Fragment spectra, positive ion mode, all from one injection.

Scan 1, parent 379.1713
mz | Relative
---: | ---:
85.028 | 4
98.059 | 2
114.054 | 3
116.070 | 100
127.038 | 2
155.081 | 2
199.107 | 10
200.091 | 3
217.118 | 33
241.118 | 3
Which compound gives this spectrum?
Likely formula C15H26N2O9 ([M+H]+, ion C15H27N2O9+). (p = 0.71). Elutes at 1.8 min.
Peaks: m/z 217.118 C9H17N2O4+ (loss of C6H10O5); m/z 199.107 C9H15N2O3+ (loss of C6H12O6); m/z 116.070 C5H10NO2+

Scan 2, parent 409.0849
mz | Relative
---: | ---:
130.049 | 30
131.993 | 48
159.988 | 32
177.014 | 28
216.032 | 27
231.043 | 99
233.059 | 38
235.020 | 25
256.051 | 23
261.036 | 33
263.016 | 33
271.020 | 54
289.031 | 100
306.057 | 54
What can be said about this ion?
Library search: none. Candidate ion formulas, none certain: C13H21N4O7S2+, score 0.12. By mass alone: 130.049 C5H8NO3+. Elutes at 1.8 min.

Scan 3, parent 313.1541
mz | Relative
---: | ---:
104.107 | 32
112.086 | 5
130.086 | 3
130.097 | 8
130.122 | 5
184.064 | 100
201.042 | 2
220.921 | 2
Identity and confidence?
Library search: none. No confident formula. By mass alone: 130.122 C7H16NO+, 130.097 C5H12N3O+, 104.107 C5H14NO+. Possible markers: 104.107 (choline). Elutes at 1.8 min.

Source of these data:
Organism or sample type: Sorghum bicolor
Mass spectrometer: Orbitrap Fusion
Preparation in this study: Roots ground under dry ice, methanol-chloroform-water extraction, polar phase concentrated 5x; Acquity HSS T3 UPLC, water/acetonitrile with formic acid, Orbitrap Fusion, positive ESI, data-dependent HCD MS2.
Sample: method: HSS T3 reversed-phase LC, positive ESI, Orbitrap Fusion; strain: accession PI56; material: root
Project: Sorghum Root Metabolomics
